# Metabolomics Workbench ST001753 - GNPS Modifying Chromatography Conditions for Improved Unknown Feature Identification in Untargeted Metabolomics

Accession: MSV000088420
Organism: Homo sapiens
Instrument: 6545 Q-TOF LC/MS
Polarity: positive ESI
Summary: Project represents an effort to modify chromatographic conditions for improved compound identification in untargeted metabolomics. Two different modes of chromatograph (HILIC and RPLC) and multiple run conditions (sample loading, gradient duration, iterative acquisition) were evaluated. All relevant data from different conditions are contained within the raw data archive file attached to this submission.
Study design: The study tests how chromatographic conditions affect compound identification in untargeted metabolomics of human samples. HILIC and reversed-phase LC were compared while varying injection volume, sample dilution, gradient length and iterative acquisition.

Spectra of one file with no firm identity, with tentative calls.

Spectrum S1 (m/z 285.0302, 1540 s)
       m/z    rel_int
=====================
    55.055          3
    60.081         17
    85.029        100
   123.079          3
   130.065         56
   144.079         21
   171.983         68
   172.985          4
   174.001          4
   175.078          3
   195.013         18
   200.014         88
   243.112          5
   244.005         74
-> Small ions: 85.029 C4H5O2+, 60.081 C3H10N+. Possible markers: 85.029 (the acylcarnitine marker). Tentative formulas, best first: C7H14N2O6PS+ (score 0.08, explains 75%). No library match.

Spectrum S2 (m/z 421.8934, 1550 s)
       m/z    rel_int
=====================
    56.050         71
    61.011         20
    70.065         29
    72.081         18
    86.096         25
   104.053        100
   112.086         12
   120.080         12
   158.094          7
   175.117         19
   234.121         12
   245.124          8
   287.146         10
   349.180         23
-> Small ions: 86.096 C5H12N+, 72.081 C4H10N+, 70.065 C4H8N+, 56.050 C3H6N+. Possible markers: 86.096 (leucine or isoleucine immonium), 70.065 (proline immonium). Formula: undetermined. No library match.

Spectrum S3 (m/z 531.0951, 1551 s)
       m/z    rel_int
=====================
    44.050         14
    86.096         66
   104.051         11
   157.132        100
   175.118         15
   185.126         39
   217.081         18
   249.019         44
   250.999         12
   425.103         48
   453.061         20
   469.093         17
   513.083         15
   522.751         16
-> Precursor loses H2O to 513.083. Small ions: 86.096 C5H12N+, 44.050 C2H6N+. Possible markers: 86.096 (leucine or isoleucine immonium). Formula: undetermined. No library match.

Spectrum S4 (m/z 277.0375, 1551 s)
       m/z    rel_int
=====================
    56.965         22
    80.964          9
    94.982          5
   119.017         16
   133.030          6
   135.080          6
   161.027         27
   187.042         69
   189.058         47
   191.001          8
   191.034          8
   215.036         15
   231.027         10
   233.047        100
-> Reads as metal adduct ion.

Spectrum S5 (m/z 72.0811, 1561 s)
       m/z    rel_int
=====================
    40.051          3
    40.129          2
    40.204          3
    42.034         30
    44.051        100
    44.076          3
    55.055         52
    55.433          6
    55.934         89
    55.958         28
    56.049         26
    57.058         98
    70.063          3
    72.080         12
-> Tentative composition C4H10N+.
Assigned peaks: 42.034 C2H4N+ (C2H6 lost) | 44.051 C2H6N+ (C2H4 lost) | 55.055 C4H7+ (NH3 lost) | 56.049 C3H6N+ (CH4 lost) | 72.080 C4H10N+ (precursor)

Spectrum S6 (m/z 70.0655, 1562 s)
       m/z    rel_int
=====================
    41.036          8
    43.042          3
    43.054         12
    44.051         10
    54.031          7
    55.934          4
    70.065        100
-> The ion is C4H8N+.
Assigned peaks: 43.054 C3H7+ (HCN lost) | 44.051 C2H6N+ (C2H2 lost) | 70.065 C4H8N+ (precursor)

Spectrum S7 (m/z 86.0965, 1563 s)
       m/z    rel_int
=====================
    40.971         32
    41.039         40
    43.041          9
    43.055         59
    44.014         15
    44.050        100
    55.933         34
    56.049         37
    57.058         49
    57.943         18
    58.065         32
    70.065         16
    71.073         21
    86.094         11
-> Tentative composition C5H12N+. This spectrum alone may not be enough to confirm it.
Assigned peaks: 41.039 C3H5+ (C2H7N lost) | 43.055 C3H7+ (C2H5N lost) | 44.050 C2H6N+ (C3H6 lost) | 56.049 C3H6N+ (C2H6 lost) | 58.065 C3H8N+ (C2H4 lost) | 70.065 C4H8N+ (CH4 lost)

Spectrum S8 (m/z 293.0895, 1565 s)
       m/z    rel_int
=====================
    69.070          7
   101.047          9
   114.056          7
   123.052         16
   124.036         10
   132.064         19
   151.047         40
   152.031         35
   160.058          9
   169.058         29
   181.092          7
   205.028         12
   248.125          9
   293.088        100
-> Small ions: 132.064 C5H10NO3+, 114.056 C5H8NO2+, 69.070 C5H9+. Tentative formulas, best first: C10H18N2O6P+ (score 0.11, explains 76%). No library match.
